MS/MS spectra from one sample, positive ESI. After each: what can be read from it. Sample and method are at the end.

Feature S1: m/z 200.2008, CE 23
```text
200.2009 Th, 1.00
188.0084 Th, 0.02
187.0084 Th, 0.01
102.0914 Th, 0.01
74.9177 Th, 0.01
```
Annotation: Tentative composition C12H26NO+. Elutes at 3.0 min.

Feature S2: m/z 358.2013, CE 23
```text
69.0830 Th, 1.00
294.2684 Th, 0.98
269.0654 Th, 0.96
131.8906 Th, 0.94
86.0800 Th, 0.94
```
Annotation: Tentative composition C21H28NO4+. Elutes at 3.0 min.

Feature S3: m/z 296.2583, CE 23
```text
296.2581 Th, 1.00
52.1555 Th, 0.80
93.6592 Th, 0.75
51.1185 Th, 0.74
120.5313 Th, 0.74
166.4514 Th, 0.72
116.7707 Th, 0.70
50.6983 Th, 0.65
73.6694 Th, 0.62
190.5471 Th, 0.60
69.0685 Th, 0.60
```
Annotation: Ion formula C18H34NO2+; adduct and structure open. This scan alone may not settle the call. Some main peaks are unassigned, so the spectrum may be mixed. Elutes at 3.0 min.

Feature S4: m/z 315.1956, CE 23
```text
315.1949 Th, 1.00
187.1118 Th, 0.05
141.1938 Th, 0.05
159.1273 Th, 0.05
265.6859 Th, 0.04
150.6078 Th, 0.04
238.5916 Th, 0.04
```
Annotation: Ion formula C20H27O3+; adduct and structure open. This scan alone may not settle the call. Elutes at 3.0 min.

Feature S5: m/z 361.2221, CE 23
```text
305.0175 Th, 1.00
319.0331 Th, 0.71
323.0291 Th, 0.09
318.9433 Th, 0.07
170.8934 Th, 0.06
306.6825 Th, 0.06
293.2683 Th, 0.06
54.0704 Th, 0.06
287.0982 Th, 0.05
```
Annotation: Tentative composition C18H33O7+. This scan alone may not settle the call. Some main peaks are unassigned, so the spectrum may be mixed. The spectrum may be mixed. Elutes at 3.1 min.

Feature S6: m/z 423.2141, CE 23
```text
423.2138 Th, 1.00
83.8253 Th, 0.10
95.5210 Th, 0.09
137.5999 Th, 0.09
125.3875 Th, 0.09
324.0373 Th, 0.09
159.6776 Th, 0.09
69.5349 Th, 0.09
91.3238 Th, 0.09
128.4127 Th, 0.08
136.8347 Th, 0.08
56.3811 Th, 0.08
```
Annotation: Tentative composition C24H32NaO5+. Another ion of the same compound would help confirm this. Elutes at 3.1 min.

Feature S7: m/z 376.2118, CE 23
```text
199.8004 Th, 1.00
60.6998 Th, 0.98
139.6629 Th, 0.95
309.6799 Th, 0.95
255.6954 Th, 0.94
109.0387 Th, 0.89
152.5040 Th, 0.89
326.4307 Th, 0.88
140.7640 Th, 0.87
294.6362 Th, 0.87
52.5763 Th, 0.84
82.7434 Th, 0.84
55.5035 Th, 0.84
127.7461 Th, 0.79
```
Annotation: Tentative composition C21H30NO5+. Some main peaks are unassigned, so the spectrum may be mixed. Elutes at 3.1 min.

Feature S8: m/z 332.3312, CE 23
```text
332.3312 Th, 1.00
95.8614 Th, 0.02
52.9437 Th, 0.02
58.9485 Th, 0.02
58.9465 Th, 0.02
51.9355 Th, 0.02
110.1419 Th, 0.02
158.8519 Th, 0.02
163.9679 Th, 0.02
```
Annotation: Ion formula C23H42N+; adduct and structure open. This scan alone may not settle the call. Elutes at 3.1 min.

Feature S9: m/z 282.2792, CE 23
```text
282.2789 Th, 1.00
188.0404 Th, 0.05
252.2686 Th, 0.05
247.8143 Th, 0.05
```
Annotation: Tentative composition C18H36NO+. The spectrum may be mixed. Elutes at 3.1 min.

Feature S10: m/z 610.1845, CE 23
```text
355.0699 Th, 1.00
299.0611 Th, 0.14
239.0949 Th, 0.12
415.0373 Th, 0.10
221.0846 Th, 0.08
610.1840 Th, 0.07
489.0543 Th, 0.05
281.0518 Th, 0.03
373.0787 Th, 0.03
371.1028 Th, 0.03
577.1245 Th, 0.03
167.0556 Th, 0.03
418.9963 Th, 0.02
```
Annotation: Likely siloxane background ion. Confidence 0.95. Elutes at 3.1 min.

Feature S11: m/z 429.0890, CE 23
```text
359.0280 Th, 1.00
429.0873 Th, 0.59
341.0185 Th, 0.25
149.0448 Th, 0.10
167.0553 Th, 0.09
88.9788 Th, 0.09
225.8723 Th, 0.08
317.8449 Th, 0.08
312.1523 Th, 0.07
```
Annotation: Likely siloxane background ion. Confidence 0.95. Elutes at 3.1 min.

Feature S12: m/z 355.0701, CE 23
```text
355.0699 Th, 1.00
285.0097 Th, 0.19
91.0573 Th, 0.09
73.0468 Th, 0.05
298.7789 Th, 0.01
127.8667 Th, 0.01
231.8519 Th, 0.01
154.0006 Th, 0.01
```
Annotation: Likely siloxane background ion. Confidence 0.95. Elutes at 3.1 min.

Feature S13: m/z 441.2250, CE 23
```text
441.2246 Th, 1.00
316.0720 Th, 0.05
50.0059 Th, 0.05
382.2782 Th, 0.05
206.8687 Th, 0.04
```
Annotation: Tentative composition C24H34NaO6+. This scan alone may not settle the call. Elutes at 3.1 min.

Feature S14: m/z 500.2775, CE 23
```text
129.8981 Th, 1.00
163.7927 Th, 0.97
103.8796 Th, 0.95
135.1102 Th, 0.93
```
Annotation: Tentative composition C25H43NO7P+. This scan alone may not settle the call. The spectrum may be mixed. Elutes at 3.1 min.

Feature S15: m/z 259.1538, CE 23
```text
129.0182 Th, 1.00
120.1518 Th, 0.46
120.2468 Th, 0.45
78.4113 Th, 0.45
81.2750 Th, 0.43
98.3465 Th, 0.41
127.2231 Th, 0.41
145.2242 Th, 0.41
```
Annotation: Ion formula C13H23O5+; adduct and structure open. This scan alone may not settle the call. Some main peaks are unassigned, so the spectrum may be mixed. Elutes at 3.1 min.

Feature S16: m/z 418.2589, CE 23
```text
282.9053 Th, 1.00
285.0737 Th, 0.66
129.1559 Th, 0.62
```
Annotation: Tentative composition C24H36NO5+. Some main peaks are unassigned, so the spectrum may be mixed. Elutes at 3.1 min.

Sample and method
Organism or sample type: Homo sapiens
MS platform: Thermo Orbitrap Exploris 240
Time: 72 hours post infection
Strain: HFF-hTERT fibroblasts
Treatment: mock infection
Material: cultured fibroblast cells
This injection: chromatography: Reversed phase; Phenomenex Kinetex C18 (100 x 2.1mm,2.6um)
Title: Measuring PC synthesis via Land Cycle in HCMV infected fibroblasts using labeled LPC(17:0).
